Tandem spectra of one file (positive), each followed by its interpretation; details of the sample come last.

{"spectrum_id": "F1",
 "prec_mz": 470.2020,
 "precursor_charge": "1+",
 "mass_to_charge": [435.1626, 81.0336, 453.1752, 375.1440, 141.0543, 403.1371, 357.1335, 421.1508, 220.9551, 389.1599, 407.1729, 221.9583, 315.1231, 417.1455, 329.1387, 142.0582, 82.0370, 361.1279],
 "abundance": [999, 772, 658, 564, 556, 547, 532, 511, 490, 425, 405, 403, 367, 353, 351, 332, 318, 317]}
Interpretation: C22H32NO10+; most likely C22H28O10 as [M+NH4]+. No structure assigned. Estimated probability 0.98. tR 319 s.
Peak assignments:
81.0336: C5H5O+
141.0543: C7H9O3+
329.1387: C19H21O5+
357.1335: C20H21O6+
361.1279: C19H21O7+
375.1440: C20H23O7+ loss of C2H9NO3
389.1599: C21H25O7+ loss of CH7NO3
421.1508: C21H25O9+ loss of CH7NO
453.1752: C22H29O10+ loss of NH3

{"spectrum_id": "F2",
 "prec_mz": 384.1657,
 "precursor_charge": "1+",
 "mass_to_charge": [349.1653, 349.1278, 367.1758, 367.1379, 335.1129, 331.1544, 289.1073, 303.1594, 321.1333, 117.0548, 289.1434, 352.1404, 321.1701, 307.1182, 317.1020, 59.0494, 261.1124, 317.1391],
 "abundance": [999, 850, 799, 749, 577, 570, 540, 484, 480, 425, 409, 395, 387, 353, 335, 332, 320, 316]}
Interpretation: Ion formula C18H26NO8+; adduct and structure open. Estimated probability 0.99. tR 322 s.
Peak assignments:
59.0494: C3H7O+
117.0548: C5H9O3+
261.1124: C15H17O4+
289.1073: C16H17O5+ loss of C2H9NO3
289.1434: C17H21O4+ loss of CH5NO4
307.1182: C16H19O6+ loss of C2H7NO2
317.1020: C17H17O6+ loss of CH9NO2
321.1333: C17H21O6+ loss of CH5NO2
335.1129: C17H19O7+ loss of CH7NO
349.1278: C18H21O7+ loss of H2O + NH3
352.1404: C17H22NO7+ loss of CH4O
367.1379: C18H23O8+ loss of NH3

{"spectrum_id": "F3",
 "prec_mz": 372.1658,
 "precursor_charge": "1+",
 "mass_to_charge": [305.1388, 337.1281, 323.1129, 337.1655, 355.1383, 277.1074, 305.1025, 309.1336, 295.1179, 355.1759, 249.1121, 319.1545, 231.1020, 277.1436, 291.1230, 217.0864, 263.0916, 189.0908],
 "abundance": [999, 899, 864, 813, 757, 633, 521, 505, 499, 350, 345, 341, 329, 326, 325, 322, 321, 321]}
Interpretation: C17H26NO8+; most likely C17H22O8 as [M+NH4]+. No structure assigned. Estimated probability 0.96. tR 326 s.
Peak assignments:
189.0908: C12H13O2+
231.1020: C14H15O3+
249.1121: C14H17O4+
263.0916: C14H15O5+
277.1074: C15H17O5+ loss of C2H9NO3
277.1436: C16H21O4+ loss of CH5NO4
291.1230: C16H19O5+ loss of CH7NO3
295.1179: C15H19O6+ loss of C2H7NO2
305.1025: C16H17O6+ loss of CH9NO2
309.1336: C16H21O6+ loss of CH5NO2
323.1129: C16H19O7+ loss of CH7NO
337.1281: C17H21O7+ loss of H2O + NH3
355.1383: C17H23O8+ loss of NH3

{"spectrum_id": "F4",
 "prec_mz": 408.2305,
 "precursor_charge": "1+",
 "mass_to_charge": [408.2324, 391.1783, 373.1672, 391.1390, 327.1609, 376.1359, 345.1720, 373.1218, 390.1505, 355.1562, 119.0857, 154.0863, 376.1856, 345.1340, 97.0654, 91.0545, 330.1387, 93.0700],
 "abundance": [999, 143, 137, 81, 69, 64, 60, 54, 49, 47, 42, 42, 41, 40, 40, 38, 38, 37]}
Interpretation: By mass alone: 154.0863 C8H12NO2+, 119.0857 C9H11+, 97.0654 C6H9O+, 93.0700 C7H9+, 91.0545 C7H7+. Possible markers: 91.0545 (benzyl or tropylium). tR 329 s.

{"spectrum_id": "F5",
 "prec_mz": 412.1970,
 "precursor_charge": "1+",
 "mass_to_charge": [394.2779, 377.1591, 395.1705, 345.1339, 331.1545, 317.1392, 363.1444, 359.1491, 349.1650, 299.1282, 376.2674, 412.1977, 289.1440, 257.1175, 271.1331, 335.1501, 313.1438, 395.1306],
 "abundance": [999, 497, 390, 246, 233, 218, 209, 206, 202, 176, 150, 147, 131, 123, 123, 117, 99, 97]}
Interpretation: C20H30NO8+; most likely C20H26O8 as [M+NH4]+. No structure assigned. Estimated probability 0.96. tR 330 s.
Peak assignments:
271.1331: C17H19O3+
289.1440: C17H21O4+
299.1282: C18H19O4+
313.1438: C19H21O4+ loss of CH9NO4
317.1392: C18H21O5+ loss of C2H9NO3
331.1545: C19H23O5+ loss of CH7NO3
335.1501: C18H23O6+ loss of C2H7NO2
345.1339: C19H21O6+ loss of CH9NO2
349.1650: C19H25O6+ loss of CH5NO2
359.1491: C20H23O6+ loss of 2 H2O + NH3
363.1444: C19H23O7+ loss of CH7NO
377.1591: C20H25O7+ loss of H2O + NH3
395.1705: C20H27O8+ loss of NH3
412.1977: C20H30NO8+ precursor

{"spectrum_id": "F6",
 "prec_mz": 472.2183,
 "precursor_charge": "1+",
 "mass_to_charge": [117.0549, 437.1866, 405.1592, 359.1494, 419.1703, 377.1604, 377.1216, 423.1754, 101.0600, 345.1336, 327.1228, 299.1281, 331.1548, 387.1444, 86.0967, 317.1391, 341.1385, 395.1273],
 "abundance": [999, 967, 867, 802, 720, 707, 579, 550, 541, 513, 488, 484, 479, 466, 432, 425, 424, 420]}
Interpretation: Ion formula C22H34NO10+; adduct and structure open. tR 331 s.

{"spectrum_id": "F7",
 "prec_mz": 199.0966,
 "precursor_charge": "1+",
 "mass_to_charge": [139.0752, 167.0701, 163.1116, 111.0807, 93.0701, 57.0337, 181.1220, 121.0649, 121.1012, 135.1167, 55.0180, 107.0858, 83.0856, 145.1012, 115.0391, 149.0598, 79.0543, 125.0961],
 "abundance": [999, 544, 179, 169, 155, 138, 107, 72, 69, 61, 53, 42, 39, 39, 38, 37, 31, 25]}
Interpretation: C10H15O4+; most likely C10H14O4 as [M+H]+. No structure assigned. Estimated probability 0.89. tR 335 s.
Peak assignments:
55.0180: C3H3O+
57.0337: C3H5O+
93.0701: C7H9+
107.0858: C8H11+ loss of C2H4O4
111.0807: C7H11O+ loss of C3H4O3
121.0649: C8H9O+ loss of C2H6O3
121.1012: C9H13+ loss of CH2O4
139.0752: C8H11O2+ loss of C2H4O2
167.0701: C9H11O3+ loss of CH4O

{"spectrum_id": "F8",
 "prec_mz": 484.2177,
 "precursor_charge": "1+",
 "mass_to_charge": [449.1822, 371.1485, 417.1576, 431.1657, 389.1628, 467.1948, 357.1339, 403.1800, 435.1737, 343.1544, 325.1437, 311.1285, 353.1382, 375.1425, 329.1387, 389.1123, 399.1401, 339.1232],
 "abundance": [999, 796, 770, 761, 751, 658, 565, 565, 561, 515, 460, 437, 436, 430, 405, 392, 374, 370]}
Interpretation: Ion formula C23H34NO10+; adduct and structure open. tR 337 s.

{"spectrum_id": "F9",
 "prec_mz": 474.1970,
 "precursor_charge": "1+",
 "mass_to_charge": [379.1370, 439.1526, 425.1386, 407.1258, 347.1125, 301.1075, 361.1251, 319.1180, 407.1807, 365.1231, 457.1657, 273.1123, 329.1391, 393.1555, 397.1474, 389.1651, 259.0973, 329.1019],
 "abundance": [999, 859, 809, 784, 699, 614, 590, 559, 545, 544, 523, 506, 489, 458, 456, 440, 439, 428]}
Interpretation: Ion formula C21H32NO11+; adduct and structure open. tR 338 s.

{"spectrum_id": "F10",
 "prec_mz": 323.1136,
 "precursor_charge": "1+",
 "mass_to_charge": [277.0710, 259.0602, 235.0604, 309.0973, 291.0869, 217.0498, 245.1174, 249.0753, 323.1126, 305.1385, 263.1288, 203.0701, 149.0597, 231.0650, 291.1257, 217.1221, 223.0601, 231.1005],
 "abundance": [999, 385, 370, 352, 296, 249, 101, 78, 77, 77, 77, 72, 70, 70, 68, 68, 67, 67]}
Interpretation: C16H19O7+; most likely C16H18O7 as [M+H]+. No structure assigned. Estimated probability 0.87. tR 339 s.
Peak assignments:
149.0597: C9H9O2+
203.0701: C12H11O3+
217.0498: C12H9O4+
217.1221: C14H17O2+
223.0601: C11H11O5+
231.0650: C13H11O4+ loss of C3H8O3
235.0604: C12H11O5+ loss of C4H8O2
245.1174: C15H17O3+ loss of CH2O4
249.0753: C13H13O5+ loss of C3H6O2
259.0602: C14H11O5+ loss of C2H8O2
277.0710: C14H13O6+ loss of C2H6O
291.0869: C15H15O6+ loss of CH4O
309.0973: C15H17O7+ loss of CH2
323.1126: C16H19O7+ precursor

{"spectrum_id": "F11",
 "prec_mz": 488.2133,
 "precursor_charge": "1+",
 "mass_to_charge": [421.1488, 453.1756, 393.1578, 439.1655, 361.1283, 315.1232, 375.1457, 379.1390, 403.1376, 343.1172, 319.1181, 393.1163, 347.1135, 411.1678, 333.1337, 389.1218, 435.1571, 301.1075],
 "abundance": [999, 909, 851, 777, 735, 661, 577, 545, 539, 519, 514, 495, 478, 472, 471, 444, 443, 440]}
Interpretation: C22H34NO11+; most likely C22H30O11 as [M+NH4]+. No structure assigned. Estimated probability 0.75. tR 340 s.
Peak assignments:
343.1172: C19H19O6+
361.1283: C19H21O7+
375.1457: C20H23O7+
379.1390: C19H23O8+
421.1488: C21H25O9+ loss of CH9NO2
453.1756: C22H29O10+ loss of H2O + NH3

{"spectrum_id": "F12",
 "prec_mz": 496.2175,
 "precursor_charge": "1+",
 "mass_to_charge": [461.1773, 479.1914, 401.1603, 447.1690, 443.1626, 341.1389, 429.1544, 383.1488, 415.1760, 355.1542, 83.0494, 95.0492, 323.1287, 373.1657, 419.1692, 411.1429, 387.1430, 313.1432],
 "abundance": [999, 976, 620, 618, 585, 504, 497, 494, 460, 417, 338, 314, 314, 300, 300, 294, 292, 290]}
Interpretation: Ion formula C24H34NO10+; adduct and structure open. Estimated probability 1.00. tR 345 s.
Peak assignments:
83.0494: C5H7O+
95.0492: C6H7O+
313.1432: C19H21O4+
355.1542: C21H23O5+
373.1657: C21H25O6+
383.1488: C22H23O6+
387.1430: C21H23O7+
401.1603: C22H25O7+ loss of C2H9NO3
411.1429: C23H23O7+ loss of CH11NO3
415.1760: C23H27O7+ loss of CH7NO3
419.1692: C22H27O8+ loss of C2H7NO2
429.1544: C23H25O8+ loss of CH9NO2
479.1914: C24H31O10+ loss of NH3

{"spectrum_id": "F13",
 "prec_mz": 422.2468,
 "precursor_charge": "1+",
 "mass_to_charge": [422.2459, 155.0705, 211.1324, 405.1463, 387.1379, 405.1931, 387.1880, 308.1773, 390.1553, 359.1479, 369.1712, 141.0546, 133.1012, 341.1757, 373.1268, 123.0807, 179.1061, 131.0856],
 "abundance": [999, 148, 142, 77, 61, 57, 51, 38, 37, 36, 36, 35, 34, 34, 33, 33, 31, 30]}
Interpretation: By mass alone: 155.0705 C8H11O3+, 141.0546 C7H9O3+, 133.1012 C10H13+, 131.0856 C10H11+. tR 346 s.

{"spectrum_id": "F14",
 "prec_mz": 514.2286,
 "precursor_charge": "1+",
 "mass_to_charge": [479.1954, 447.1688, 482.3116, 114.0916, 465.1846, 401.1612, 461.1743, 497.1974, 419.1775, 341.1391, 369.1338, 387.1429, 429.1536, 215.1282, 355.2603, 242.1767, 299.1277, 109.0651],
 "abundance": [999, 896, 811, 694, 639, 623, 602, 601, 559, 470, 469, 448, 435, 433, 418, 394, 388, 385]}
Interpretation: Ion formula C24H36NO11+; adduct and structure open. tR 347 s.

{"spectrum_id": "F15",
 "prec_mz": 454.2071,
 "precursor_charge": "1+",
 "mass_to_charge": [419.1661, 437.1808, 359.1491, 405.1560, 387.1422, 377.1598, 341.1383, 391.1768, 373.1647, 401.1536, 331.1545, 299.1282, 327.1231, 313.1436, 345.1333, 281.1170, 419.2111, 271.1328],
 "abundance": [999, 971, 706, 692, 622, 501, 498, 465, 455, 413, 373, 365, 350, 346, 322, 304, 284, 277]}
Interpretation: C22H32NO9+; most likely C22H28O9 as [M+NH4]+. No structure assigned. Estimated probability 0.97. tR 358 s.
Peak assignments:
271.1328: C17H19O3+
313.1436: C19H21O4+
327.1231: C19H19O5+
331.1545: C19H23O5+
341.1383: C20H21O5+
345.1333: C19H21O6+
359.1491: C20H23O6+ loss of C2H9NO3
373.1647: C21H25O6+ loss of CH7NO3
377.1598: C20H25O7+ loss of C2H7NO2
391.1768: C21H27O7+ loss of CH5NO2
405.1560: C21H25O8+ loss of CH7NO
437.1808: C22H29O9+ loss of NH3

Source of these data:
Listed for the study as a whole: environmental samples, Synechococcus
MS platform: Q Exactive
Material: marine DOM extract with 5 ug/mL algae extract added
Method: positive mode, Q Exactive, MS2 DDA
Study: DOM LCMS Interlab Ring Trial - Lab 2
MassIVE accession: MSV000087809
